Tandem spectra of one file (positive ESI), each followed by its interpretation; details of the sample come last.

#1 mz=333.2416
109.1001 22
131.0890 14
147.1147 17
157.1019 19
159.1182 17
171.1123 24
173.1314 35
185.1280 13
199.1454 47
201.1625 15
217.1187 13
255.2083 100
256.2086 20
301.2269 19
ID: The ion is C21H33O3+. Retention 374 s.

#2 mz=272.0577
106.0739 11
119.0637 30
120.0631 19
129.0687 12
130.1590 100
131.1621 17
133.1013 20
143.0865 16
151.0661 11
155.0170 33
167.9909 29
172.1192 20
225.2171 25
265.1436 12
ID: By mass alone: 143.0865 C11H11+, 133.1013 C10H13+. Retention 396 s.

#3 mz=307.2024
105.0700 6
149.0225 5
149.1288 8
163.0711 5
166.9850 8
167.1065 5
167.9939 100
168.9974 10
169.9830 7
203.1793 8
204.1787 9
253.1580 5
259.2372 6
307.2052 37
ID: Ion formula probably C20H28NaO+. This ion alone may not settle the call. Some main peaks are unassigned, so the spectrum may be mixed. Retention 431 s.

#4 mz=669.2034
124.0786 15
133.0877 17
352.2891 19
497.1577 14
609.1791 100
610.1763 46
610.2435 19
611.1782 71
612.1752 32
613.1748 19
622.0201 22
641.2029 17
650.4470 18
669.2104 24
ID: Neutral losses: C2H4O2 to 609.1791. Retention 438 s.

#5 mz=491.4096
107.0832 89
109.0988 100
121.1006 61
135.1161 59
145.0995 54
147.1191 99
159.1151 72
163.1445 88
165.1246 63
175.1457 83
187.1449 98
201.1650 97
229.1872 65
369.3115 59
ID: Ion formula probably C31H55O4+. Some main peaks are unassigned, so the spectrum may be mixed. Retention 418 s.

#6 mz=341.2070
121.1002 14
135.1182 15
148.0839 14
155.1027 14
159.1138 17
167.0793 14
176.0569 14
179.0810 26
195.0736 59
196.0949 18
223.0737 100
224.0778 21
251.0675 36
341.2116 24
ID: The ion is C20H30NaO3+. This ion alone may not settle the call. Some main peaks are unassigned, so the spectrum may be mixed. Retention 361 s.

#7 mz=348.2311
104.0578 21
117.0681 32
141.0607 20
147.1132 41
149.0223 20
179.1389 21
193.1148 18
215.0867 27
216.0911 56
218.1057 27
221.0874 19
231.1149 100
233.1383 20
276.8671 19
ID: Ion formula probably C24H30NO+. Some main peaks are unassigned, so the spectrum may be mixed. Retention 407 s.

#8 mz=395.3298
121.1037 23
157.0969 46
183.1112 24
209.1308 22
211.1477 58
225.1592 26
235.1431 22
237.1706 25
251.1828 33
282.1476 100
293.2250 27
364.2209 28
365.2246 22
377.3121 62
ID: Ion formula probably C28H43O+. Some main peaks are unassigned, so the spectrum may be mixed. Retention 433 s.

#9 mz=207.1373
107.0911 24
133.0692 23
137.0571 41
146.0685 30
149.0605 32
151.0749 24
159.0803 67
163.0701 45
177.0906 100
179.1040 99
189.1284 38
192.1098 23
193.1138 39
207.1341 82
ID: Neutral losses: C4H8 to 151.0749. Retention 381 s.

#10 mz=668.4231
159.1138 39 C7H15N2O2+
231.1699 34 C11H23N2O3+
256.1282 43 C11H18N3O4+
264.1955 89 C16H26NO2+
282.2063 38 C16H28NO3+
323.2264 30 C13H31N4O5+
333.2180 47 C19H29N2O3+
349.2363 45
351.2316 40 C24H31O2+
373.2363 28 C23H33O4+
420.2472 54
438.2620 36 C22H36N3O6+
622.0335 100
623.0316 34
ID: C33H58N5O9+; most likely C33H57N5O9 as [M+H]+. No structure assigned. Retention 371 s.
Structure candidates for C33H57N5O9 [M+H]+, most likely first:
  Stephensiolide F, CCCCCCC=CCCCC(=O)NC1C(=O)NC(CO)C(=O)NC(CO)C(=O)NC(C(C)C)C(=O)NC(C(C)CC)C(=O)OC1C: 38%
  not listed: 62%

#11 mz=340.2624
109.0979 4
117.0677 11
131.0812 8
142.1204 7
143.0852 7 C11H11+
149.0191 3
151.0334 3
157.1021 4 C12H13+
165.9780 4
167.9891 3
199.9653 10
258.1841 83 C17H24NO+ loss of C6H10
259.1849 13
340.2629 100 C23H34NO+ precursor
ID: Ion formula probably C23H34NO+. This ion alone may not settle the call. Retention 407 s.

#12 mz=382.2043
119.0574 13
133.1031 20 C7H17S+
155.0131 36
155.0814 14
173.1313 100 C13H17+
174.1317 21
184.0401 17 C11H6NO2+
215.0865 44
225.1603 15
253.1999 26 C16H29S+
255.2096 15 C19H27+
313.1808 14
357.1709 22
380.3311 15
ID: Ion formula probably C20H32NO4S+. Retention 400 s.

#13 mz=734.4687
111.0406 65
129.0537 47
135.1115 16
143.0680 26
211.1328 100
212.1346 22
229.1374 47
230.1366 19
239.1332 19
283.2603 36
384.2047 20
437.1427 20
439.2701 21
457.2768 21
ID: By mass alone: 135.1115 C5H15N2O2+. Retention 404 s.

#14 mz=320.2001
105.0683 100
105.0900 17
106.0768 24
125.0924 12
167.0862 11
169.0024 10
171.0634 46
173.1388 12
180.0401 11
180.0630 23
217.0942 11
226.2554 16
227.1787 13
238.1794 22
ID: By mass alone: 105.0900 C5H13O2+. Retention 393 s.

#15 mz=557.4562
105.0695 9 C8H9+
107.0854 8 C8H11+
119.0848 15 C9H11+
133.0989 8
173.1300 8
185.1317 10 C14H17+
201.1606 9
245.2248 8 C18H29+
317.2527 9
415.3550 8 C28H47O2+
473.3658 11 C30H49O4+ loss of C6H12
521.4412 8
540.4496 8
557.4606 100 C36H61O4+ precursor
ID: Ion formula probably C36H61O4+. Retention 366 s.

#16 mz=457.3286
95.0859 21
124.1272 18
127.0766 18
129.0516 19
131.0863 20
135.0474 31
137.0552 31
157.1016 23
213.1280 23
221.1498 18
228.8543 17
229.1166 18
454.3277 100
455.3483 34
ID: Ion formula probably C29H45O4+. A better scan would help confirm this. Some main peaks are unassigned, so the spectrum may be mixed. Retention 428 s.

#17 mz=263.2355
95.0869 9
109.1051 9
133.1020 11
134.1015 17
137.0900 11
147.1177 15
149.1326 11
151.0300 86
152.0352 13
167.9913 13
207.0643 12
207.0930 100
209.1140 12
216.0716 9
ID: By mass alone: 149.1326 C11H17+, 133.1020 C10H13+. Retention 382 s.

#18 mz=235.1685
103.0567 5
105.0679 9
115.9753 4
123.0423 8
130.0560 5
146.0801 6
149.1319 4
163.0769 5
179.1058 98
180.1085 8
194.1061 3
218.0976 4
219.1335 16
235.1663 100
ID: Formula candidates: C15H23O2+ (score 0.09, explains 25%). Neutral losses: C4H8 to 179.1058. Retention 364 s.

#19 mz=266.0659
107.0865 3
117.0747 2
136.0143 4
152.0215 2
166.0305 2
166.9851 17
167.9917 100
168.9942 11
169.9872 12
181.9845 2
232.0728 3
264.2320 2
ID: Formula candidates: C12H12NO6+ (score 0.89, explains 55%). Top candidate: [M+H]+ of C12H11NO6. Retention 363 s.

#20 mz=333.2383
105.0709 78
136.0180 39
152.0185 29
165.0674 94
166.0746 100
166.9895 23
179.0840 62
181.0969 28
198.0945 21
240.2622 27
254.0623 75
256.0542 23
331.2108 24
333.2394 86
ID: Ion formula probably C19H34NaO3+. This ion alone may not settle the call. Retention 414 s.

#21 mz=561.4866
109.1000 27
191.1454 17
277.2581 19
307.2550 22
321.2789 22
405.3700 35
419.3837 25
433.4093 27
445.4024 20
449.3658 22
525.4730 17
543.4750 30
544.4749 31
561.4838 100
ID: Ion formula probably C36H65O4+. Retention 383 s.

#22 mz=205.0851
121.0346 16
121.0666 3
121.0855 2
122.0418 4
148.9941 2
149.0226 100 C8H5O3+ loss of C4H8
149.0487 6
149.9988 4
150.0259 15
151.0341 4
ID: C12H13O3+; most likely C12H12O3 as [M+H]+. No structure assigned. A better scan would help confirm this. Retention 388 s.

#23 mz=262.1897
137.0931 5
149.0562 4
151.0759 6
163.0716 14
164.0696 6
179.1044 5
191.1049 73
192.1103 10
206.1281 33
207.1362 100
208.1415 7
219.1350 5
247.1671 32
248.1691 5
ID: Formula candidates: C15H24N3O+ (score 0.17, explains 57%). Neutral losses: C4H8 to 206.1281. Retention 372 s.

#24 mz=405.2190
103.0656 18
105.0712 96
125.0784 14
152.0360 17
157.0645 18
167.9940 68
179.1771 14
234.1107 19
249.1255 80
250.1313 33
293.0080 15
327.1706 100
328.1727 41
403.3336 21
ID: Ion formula probably C30H29O+. A better scan would help confirm this. Some main peaks are unassigned, so the spectrum may be mixed. Retention 430 s.

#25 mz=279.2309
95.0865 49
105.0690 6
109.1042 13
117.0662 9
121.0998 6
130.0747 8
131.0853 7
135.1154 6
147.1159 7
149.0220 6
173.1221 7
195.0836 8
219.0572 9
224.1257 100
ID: Ion formula probably C18H31O2+. Some main peaks are unassigned, so the spectrum may be mixed. Retention 359 s.

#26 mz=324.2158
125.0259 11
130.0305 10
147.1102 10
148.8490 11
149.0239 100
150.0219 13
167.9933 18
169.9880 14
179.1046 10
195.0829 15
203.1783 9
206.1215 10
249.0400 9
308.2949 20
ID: Ion formula probably C18H30NO4+. Some main peaks are unassigned, so the spectrum may be mixed. Retention 389 s.

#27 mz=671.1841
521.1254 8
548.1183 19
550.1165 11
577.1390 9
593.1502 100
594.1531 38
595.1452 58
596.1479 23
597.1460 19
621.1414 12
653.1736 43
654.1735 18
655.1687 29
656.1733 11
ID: Formula candidates: C30H31N4O14+ (score 0.12, explains 95%). Neutral losses: H2O to 653.1736. Retention 400 s.

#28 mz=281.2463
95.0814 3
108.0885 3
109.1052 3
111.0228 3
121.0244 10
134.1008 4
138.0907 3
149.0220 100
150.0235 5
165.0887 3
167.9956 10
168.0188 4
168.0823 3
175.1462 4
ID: Ion formula probably C18H33O2+. The call may need more than this one scan. Some main peaks are unassigned, so the spectrum may be mixed. Retention 386 s.

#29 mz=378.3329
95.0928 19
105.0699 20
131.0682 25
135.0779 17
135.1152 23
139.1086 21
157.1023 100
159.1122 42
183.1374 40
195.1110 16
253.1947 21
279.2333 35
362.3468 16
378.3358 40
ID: By mass alone: 157.1023 C12H13+, 105.0699 C8H9+. Retention 433 s.

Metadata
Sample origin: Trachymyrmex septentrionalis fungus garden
Mass spectrometer: maXis
Extract: dichloromethane-methanol 2:1
Material: fungus garden
Latitude and longitude as deposited: 32.88 N, 81.95 W
Method: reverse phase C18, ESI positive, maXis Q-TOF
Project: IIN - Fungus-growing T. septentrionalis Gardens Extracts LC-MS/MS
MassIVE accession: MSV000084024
